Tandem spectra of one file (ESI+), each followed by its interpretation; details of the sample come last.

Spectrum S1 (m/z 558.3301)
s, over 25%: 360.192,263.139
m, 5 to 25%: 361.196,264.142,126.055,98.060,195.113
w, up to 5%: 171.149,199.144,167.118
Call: Likely CC(C)C(N)C(=O)NC(C(=O)N1CCCC1C(=O)N1CCCC1C(=O)NC(Cc1ccccc1)C(=O)O)C(C)C or a close isomer (C29H43N5O6, [M+H]+). Likely class: Polypeptides. Elutes at 2.6 min.
Possible structures for C29H43N5O6 [M+H]+ (probability): CC(C)C(N)C(=O)NC(C(=O)N1CCCC1C(=O)N1CCCC1C(=O)NC(Cc1ccccc1)C(=O)O)C(C)C 79%; something else 21%
Peaks: 360.192 C19H26N3O4+; 263.139 C14H19N2O3+; 195.113 C10H15N2O2+; 171.149 C9H19N2O+; 126.055 C6H8NO2+; 98.060 C5H8NO+

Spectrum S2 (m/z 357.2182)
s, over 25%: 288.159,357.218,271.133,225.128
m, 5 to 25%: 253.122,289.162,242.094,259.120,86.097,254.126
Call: Low-mass fragments fit 86.097 C5H12N+. Candidate ion formulas, none certain: C21H29N2O3+ (score 0.45, explains 79%). Elutes at 2.6 min.

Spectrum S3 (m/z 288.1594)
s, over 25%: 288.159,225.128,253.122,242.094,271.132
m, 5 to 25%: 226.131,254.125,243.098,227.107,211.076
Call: Ion formula probably C17H22NO3+. Elutes at 2.6 min.
Peaks: 288.159 C17H22NO3+ (precursor); 271.132 C17H19O3+ (NH3 lost); 253.122 C17H17O2+ (H2O + NH3 lost); 242.094 C15H14O3+•; 227.107 C15H15O2+ (C2H7NO lost); 225.128 C16H17O+ (CH5NO2 lost); 211.076 C14H11O2+ (C3H11NO lost)

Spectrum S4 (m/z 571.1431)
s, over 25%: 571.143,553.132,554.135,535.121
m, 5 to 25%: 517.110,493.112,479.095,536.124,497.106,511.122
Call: Tentatively Chrysin 6-C-glucoside 8-C-arabinoside, O=c1cc(-c2ccccc2)oc2c(C3OCC(O)C(O)C3O)c(O)c(C3OC(CO)C(O)C(O)C3O)c(O)c12 or a related isomer (C26H28O13, [M+Na]+). Elutes at 2.7 min.
Peaks: 571.143 C26H28NaO13+ (precursor); 553.132 C26H26NaO12+ (H2O lost); 511.122 C24H24NaO11+ (C2H4O2 lost)

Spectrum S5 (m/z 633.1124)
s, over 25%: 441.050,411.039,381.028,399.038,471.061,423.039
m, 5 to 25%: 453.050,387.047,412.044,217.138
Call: Losses from the precursor: C6H10O5 to 471.061, C6H12O6 to 453.050. Elutes at 2.7 min.

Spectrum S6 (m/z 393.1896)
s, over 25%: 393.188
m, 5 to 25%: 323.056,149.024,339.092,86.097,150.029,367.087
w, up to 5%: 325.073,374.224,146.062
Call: Low-mass fragments fit 86.097 C5H12N+. Elutes at 2.7 min.

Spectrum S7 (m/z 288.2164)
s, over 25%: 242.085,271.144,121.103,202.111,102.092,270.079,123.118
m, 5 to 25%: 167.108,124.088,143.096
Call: Ion formula probably C15H30NO4+. Elutes at 2.7 min.

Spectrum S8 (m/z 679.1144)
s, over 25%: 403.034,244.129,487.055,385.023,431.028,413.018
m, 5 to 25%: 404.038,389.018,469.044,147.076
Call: Candidate ion formulas, none certain: C29H27O19+ (score 0.48, explains 93%). Elutes at 2.7 min.

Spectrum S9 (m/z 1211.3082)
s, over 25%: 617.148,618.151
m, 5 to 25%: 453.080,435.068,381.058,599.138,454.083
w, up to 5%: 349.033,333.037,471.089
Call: The ion is C54H60NaO30+. Much of the strong signal is not assigned to this ion. Elutes at 2.8 min.

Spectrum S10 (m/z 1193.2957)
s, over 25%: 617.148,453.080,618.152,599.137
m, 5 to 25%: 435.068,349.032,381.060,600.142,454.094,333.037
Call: Ion formula probably C54H58NaO29+. This ion alone may not settle the call. Much of the strong signal is not assigned to this ion. Elutes at 2.8 min.

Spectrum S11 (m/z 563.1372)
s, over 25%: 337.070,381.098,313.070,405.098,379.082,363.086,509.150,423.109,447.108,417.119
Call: Not annotated. Elutes at 2.8 min.

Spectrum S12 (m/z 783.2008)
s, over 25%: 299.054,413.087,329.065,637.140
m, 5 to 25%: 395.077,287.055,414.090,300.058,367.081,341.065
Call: Ion C34H39O21+, likely [M+H]+ of C34H38O21; structure open. Elutes at 2.9 min.
Peaks: 637.140 C28H29O17+; 413.087 C21H17O9+; 395.077 C21H15O8+; 367.081 C20H15O7+; 341.065 C18H13O7+; 329.065 C17H13O7+; 299.054 C16H11O6+; 287.055 C15H11O6+

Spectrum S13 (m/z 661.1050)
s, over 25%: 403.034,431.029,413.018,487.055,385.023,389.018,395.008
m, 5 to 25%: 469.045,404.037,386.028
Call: Candidate ion formulas, none certain: C29H25O18+ (score 0.44, explains 94%). Elutes at 2.9 min.

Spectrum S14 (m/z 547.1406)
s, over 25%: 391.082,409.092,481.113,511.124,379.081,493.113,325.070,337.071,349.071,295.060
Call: The ion is C26H27O13+. Likely class: Flavonoids. Elutes at 2.9 min.
Peaks: 511.124 C26H23O11+ (2 H2O lost); 493.113 C26H21O10+ (3 H2O lost); 481.113 C25H21O10+ (CH6O3 lost); 409.092 C22H17O8+; 379.081 C21H15O7+; 349.071 C20H13O6+; 337.071 C19H13O6+; 325.070 C18H13O6+; 295.060 C17H11O5+

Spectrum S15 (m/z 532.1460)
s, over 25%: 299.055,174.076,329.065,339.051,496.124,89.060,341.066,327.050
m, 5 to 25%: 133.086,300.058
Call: Ion C25H26NO12+, likely [M+H]+ of C25H25NO12; structure open. Elutes at 2.9 min.
Peaks: 496.124 C25H22NO10+ (2 H2O lost); 341.066 C18H13O7+; 339.051 C18H11O7+; 329.065 C17H13O7+; 327.050 C17H11O7+; 299.055 C16H11O6+; 174.076 C7H12NO4+; 133.086 C6H13O3+; 89.060 C4H9O2+

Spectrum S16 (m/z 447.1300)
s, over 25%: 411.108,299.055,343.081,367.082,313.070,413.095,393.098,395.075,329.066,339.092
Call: Ion formula probably C22H23O10+. A better scan would help confirm this. Elutes at 3.0 min.
Peaks: 411.108 C22H19O8+ (2 H2O lost); 395.075 C21H15O8+ (CH8O2 lost); 393.098 C22H17O7+ (3 H2O lost); 367.082 C20H15O7+ (C2H8O3 lost); 343.081 C18H15O7+; 329.066 C17H13O7+; 313.070 C17H13O6+; 299.055 C16H11O6+

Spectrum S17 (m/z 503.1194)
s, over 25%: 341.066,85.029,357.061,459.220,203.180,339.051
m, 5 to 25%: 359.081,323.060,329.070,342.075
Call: Ion formula probably C24H23O12+. Elutes at 3.0 min.
Peaks: 357.061 C18H13O8+; 342.075 C18H14O7+•; 341.066 C18H13O7+; 339.051 C18H11O7+; 323.060 C11H15O11+; 85.029 C4H5O2+

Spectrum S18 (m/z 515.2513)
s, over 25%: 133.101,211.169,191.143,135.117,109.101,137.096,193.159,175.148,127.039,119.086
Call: Ion C25H39O11+, likely [M+H]+ of C25H38O11; structure open. Elutes at 3.0 min.
Possible structures for C25H38O11 [M+H]+ (probability): CC1=CC(=O)CC(C)(C)C1C=CC(C)OC1OC(CO)C(O)C(OC(=O)CC(C)(O)CC(=O)O)C1O (in silico) 8%; CC1=CC(=O)CC(C)(C)C1C=CC(C)OC1OC(COC(=O)CC(C)(O)CC(=O)O)C(O)C(O)C1O (in silico) 7%; something else 85%
Peaks: 211.169 C13H23O2+; 193.159 C13H21O+; 191.143 C13H19O+; 175.148 C13H19+; 137.096 C9H13O+; 135.117 C10H15+; 133.101 C10H13+; 127.039 C6H7O3+; 119.086 C9H11+; 109.101 C8H13+

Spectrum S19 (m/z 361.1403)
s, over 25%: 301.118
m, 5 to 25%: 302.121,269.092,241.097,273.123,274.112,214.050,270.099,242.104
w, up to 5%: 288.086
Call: Losses from the precursor: C2H4O2 to 301.118. Candidate ion formulas, none certain: C18H21N2O6+ (score 0.37, explains 85%). Elutes at 3.0 min.

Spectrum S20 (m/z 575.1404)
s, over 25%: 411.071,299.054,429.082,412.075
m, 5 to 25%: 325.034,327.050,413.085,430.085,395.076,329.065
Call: Ion C27H27O14+, likely [M+H]+ of C27H26O14; structure open. Likely class: Flavonoids. Elutes at 3.0 min.
Peaks: 429.082 C21H17O10+; 413.085 C21H17O9+; 411.071 C21H15O9+; 395.076 C21H15O8+; 329.065 C17H13O7+; 327.050 C17H11O7+; 325.034 C17H9O7+; 299.054 C16H11O6+

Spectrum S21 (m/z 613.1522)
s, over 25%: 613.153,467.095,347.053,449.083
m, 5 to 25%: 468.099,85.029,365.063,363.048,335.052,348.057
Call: Tentatively 3'-O-Methylmaysin, COc1cc(-c2cc(=O)c3c(O)c(C4OC(C)C(=O)C(O)C4OC4OC(C)C(O)C(O)C4O)c(O)cc3o2)ccc1O or a related isomer (C28H30O14, [M+Na]+). Elutes at 3.0 min.
Peaks: 613.153 C28H30NaO14+ (precursor); 467.095 C22H20NaO10+; 449.083 C22H18NaO9+; 365.063 C18H14NaO7+; 335.052 C17H12NaO6+; 85.029 C4H5O2+

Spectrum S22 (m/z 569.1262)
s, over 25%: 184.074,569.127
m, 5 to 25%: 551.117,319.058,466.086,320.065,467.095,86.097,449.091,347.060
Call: Losses from the precursor: H2O to 551.117. Low-mass fragments fit 86.097 C5H12N+. Elutes at 3.0 min.

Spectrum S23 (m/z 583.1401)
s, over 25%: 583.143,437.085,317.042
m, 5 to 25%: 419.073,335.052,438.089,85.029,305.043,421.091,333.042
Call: Ion C27H28NaO13+, likely [M+Na]+ of C27H28O13; structure open. Likely class: Flavonoids. Elutes at 3.1 min.
Possible structures for C27H28O13 [M+Na]+ (probability): Apimaysin, CC1OC(c2c(O)cc3oc(-c4ccc(O)cc4)cc(=O)c3c2O)C(OC2OC(C)C(O)C(O)C2O)C(O)C1=O 28%; CC1OC(c2c(O)cc(O)c3c(=O)cc(-c4ccc(O)cc4)oc23)C(OC2OC(C)C(O)C(O)C2O)C(O)C1=O (in silico) 6%; something else 66%
Peaks: 583.143 C27H28NaO13+ (precursor); 437.085 C21H18NaO9+; 419.073 C21H16NaO8+; 335.052 C17H12NaO6+; 333.042 C10H14NaO11+; 317.042 C17H10NaO5+; 85.029 C4H5O2+

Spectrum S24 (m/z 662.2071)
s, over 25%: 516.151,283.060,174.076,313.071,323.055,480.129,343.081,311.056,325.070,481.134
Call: Ion C31H36NO15+, likely [M+H]+ of C31H35NO15; structure open. Elutes at 3.1 min.
Peaks: 516.151 C25H26NO11+; 481.134 C22H25O12+; 480.129 C25H22NO9+; 343.081 C18H15O7+; 325.070 C18H13O6+; 323.055 C18H11O6+; 313.071 C17H13O6+; 311.056 C17H11O6+; 283.060 C16H11O5+; 174.076 C7H12NO4+

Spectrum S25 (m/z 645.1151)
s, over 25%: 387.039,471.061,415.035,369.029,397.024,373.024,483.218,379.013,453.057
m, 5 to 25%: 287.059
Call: No confident match or formula. Elutes at 3.1 min.

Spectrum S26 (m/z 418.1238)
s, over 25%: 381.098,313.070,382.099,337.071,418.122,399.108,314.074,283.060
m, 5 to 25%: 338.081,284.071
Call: Not annotated. Elutes at 3.1 min.

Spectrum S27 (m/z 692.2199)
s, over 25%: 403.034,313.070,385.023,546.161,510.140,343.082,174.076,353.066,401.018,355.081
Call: Ion C32H38NO16+, likely [M+H]+ of C32H37NO16; structure open. Elutes at 3.1 min.
Peaks: 546.161 C26H28NO12+; 510.140 C26H24NO10+; 403.034 C11H15O16+; 401.018 C11H13O16+; 385.023 C11H13O15+; 355.081 C19H15O7+; 353.066 C19H13O7+; 343.082 C18H15O7+; 313.070 C17H13O6+; 174.076 C7H12NO4+

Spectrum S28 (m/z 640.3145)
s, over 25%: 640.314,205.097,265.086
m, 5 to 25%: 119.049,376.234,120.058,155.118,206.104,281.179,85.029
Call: Ion formula probably C28H50NO15+. A better scan would help confirm this. Elutes at 3.1 min.

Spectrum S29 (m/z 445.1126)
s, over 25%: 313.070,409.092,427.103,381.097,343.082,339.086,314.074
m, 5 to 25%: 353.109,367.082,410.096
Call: Ion C22H21O10+, likely [M+H]+ of C22H20O10; structure open. Elutes at 3.1 min.
Peaks: 427.103 C22H19O9+ (H2O lost); 409.092 C22H17O8+ (2 H2O lost); 381.097 C21H17O7+ (CH2O2 + H2O lost); 367.082 C20H15O7+ (C2H6O3 lost); 343.082 C18H15O7+; 339.086 C19H15O6+; 313.070 C17H13O6+

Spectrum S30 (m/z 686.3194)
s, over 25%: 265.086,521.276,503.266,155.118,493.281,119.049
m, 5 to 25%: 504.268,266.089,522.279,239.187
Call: No confident match or formula. Elutes at 3.2 min.

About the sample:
Species: Zea mays
MS platform: Q-Exactive
Preparation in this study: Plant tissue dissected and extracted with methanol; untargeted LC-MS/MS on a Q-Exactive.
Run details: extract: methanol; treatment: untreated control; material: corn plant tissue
Study: Corn-Bacillus Interaction V
Tags: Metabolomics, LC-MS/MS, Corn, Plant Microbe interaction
